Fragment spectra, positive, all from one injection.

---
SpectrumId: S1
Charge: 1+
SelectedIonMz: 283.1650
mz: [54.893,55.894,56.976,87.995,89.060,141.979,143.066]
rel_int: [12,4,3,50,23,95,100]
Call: Tentative composition C14H23N2O4+. This scan alone may not settle the call. Some main peaks are unassigned, so the spectrum may be mixed. Observed at 59.9 min.

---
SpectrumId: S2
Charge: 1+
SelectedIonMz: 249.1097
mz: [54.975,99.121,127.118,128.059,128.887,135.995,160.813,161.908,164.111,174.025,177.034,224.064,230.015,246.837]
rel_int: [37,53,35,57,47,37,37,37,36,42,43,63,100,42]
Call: Tentative composition C12H18NaO4+. This scan alone may not settle the call. Some main peaks are unassigned, so the spectrum may be mixed. Observed at 59.9 min.

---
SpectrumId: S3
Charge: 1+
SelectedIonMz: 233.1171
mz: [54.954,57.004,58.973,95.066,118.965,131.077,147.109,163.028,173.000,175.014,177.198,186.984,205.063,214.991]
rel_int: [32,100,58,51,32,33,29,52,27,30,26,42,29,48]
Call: Tentative composition C14H17O3+. This ion alone may not settle the call. Some main peaks are unassigned, so the spectrum may be mixed. Observed at 59.9 min.

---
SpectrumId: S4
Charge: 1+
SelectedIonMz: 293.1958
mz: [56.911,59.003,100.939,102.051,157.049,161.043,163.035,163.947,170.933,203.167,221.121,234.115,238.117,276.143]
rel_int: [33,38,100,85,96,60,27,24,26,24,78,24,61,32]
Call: Not annotated. Observed at 59.9 min.

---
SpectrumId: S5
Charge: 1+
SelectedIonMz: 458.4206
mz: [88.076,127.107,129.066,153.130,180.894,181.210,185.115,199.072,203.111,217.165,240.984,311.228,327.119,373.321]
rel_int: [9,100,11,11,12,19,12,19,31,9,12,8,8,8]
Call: Tentative composition C27H56NO4+. Some main peaks are unassigned, so the spectrum may be mixed. Observed at 59.9 min.

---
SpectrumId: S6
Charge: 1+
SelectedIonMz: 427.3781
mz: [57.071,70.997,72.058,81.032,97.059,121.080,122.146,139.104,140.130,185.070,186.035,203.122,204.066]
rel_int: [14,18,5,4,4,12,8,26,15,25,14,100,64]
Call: Composition C26H51O4+; not identified further. This scan alone may not settle the call. Some main peaks are unassigned, so the spectrum may be mixed. Observed at 59.9 min.

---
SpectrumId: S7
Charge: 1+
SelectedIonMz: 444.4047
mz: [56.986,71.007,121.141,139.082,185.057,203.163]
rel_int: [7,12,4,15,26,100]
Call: Tentative composition C26H54NO4+. This scan alone may not settle the call. Observed at 59.9 min.
Annotated peaks: 203.163 = C11H23O3+
Possible structures for C26H50O4 [M+NH4]+ (probability): Dioctyl sebacate, CCCCCCCCOC(=O)CCCCCCCCC(=O)OCCCCCCCC 0.20; 10-O-octan-2-yl 1-O-octyl decanedioate, CCCCCCCCOC(=O)CCCCCCCCC(=O)OC(C)CCCCCC 0.07; dioctan-2-yl decanedioate, CCCCCCC(C)OC(=O)CCCCCCCCC(=O)OC(C)CCCCCC 0.04; 10-O-heptan-2-yl 1-O-nonyl decanedioate, CCCCCCCCCOC(=O)CCCCCCCCC(=O)OC(C)CCCCC 0.04; 10-O-decan-2-yl 1-O-hexyl decanedioate, CCCCCCCCC(C)OC(=O)CCCCCCCCC(=O)OCCCCCC 0.03; other 0.62

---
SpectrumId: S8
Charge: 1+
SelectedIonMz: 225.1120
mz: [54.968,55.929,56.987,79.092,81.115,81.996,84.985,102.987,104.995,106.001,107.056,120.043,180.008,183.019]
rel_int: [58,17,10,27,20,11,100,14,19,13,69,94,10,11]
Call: Composition C12H17O4+; not identified further. This scan alone may not settle the call. Some main peaks are unassigned, so the spectrum may be mixed. Observed at 59.9 min.

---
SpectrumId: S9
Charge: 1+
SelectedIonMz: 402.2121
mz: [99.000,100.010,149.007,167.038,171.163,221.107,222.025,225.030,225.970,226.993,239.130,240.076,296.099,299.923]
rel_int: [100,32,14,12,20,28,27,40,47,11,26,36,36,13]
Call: Reads as siloxane background ion. This scan alone may not settle the call. Observed at 59.9 min.

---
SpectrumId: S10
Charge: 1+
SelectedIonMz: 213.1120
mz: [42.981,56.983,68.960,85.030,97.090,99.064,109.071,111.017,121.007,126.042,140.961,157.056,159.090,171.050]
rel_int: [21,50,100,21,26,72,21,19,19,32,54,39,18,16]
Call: Tentative composition C11H17O4+. This ion alone may not settle the call. Some main peaks are unassigned, so the spectrum may be mixed. Observed at 59.9 min.

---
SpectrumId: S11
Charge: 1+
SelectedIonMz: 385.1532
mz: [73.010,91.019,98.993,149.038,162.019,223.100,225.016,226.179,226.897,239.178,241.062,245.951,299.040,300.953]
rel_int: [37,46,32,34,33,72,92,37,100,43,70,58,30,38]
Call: Mass differences fit C6H10O5 to 223.100. Observed at 59.9 min.

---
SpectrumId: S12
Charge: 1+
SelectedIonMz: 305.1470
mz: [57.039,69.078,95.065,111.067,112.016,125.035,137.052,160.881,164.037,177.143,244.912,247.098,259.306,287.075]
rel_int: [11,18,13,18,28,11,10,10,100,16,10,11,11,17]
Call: Tentative composition C14H22N2NaO4+. This scan alone may not settle the call. Observed at 59.9 min.

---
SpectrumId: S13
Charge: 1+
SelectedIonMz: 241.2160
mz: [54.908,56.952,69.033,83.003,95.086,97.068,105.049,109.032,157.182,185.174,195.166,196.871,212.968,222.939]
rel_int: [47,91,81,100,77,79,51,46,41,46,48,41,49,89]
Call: Tentative composition C15H29O2+. Some main peaks are unassigned, so the spectrum may be mixed. Observed at 59.9 min.

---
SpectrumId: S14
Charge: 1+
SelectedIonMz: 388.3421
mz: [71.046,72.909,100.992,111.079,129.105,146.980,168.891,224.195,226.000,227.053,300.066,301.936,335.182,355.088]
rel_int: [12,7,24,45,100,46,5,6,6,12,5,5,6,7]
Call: Tentative composition C22H46NO4+. This scan alone may not settle the call. Some main peaks are unassigned, so the spectrum may be mixed. Observed at 59.9 min.

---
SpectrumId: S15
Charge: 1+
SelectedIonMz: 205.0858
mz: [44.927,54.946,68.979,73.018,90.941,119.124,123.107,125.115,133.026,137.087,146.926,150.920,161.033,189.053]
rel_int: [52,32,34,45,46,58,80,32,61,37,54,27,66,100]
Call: Tentative composition C12H13O3+. Some main peaks are unassigned, so the spectrum may be mixed. Observed at 60.0 min.

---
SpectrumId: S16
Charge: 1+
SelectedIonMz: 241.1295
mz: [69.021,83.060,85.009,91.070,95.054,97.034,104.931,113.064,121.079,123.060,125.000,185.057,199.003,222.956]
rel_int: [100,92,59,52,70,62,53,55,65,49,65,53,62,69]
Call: Unknown. Observed at 60.0 min.

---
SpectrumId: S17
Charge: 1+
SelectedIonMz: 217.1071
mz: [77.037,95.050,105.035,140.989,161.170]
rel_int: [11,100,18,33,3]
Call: Tentative composition C10H17O5+. This ion alone may not settle the call. Observed at 60.0 min.

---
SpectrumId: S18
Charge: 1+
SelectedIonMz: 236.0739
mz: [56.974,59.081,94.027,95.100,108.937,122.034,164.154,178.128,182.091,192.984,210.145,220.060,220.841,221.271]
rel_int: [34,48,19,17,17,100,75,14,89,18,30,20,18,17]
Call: Tentative composition C12H14NO2S+. This scan alone may not settle the call. Some main peaks are unassigned, so the spectrum may be mixed. Observed at 60.0 min.

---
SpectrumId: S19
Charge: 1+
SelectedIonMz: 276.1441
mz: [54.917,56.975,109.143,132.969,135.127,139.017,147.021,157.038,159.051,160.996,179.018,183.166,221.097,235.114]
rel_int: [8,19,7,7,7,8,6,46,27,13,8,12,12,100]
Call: Tentative composition C12H22NO6+. The call may need more than this one scan. Some main peaks are unassigned, so the spectrum may be mixed. Observed at 60.0 min.

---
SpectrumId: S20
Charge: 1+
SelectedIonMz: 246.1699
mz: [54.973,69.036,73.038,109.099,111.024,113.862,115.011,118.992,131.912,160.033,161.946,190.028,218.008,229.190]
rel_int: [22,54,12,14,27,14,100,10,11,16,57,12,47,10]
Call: Tentative composition C12H24NO4+. Some main peaks are unassigned, so the spectrum may be mixed. Observed at 60.0 min.

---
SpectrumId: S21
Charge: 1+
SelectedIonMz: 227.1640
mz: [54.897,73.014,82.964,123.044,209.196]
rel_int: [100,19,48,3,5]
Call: Composition C13H23O3+; not identified further. This scan alone may not settle the call. Some main peaks are unassigned, so the spectrum may be mixed. Observed at 60.0 min.

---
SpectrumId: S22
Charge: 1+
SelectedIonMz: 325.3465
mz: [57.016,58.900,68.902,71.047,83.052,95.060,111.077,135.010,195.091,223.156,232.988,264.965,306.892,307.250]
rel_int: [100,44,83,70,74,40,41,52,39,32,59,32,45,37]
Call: No confident match or formula. Observed at 60.0 min.

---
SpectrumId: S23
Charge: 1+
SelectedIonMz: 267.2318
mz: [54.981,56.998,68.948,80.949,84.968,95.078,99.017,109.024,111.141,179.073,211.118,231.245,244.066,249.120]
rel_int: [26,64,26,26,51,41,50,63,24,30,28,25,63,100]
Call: Tentative composition C17H31O2+. Some main peaks are unassigned, so the spectrum may be mixed. Observed at 60.0 min.

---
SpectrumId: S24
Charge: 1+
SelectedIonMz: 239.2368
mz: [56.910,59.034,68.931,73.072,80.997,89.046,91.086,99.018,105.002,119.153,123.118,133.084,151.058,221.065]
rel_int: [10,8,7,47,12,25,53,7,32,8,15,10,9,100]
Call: No annotation. Observed at 60.0 min.

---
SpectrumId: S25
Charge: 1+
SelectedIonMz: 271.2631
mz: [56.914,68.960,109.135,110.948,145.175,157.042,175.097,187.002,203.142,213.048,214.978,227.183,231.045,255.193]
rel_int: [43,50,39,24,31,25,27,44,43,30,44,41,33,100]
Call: Tentative composition C17H35O2+. Some main peaks are unassigned, so the spectrum may be mixed. Observed at 60.0 min.

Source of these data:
Source: Homo sapiens
Acquired on: Orbitrap Eclipse
Study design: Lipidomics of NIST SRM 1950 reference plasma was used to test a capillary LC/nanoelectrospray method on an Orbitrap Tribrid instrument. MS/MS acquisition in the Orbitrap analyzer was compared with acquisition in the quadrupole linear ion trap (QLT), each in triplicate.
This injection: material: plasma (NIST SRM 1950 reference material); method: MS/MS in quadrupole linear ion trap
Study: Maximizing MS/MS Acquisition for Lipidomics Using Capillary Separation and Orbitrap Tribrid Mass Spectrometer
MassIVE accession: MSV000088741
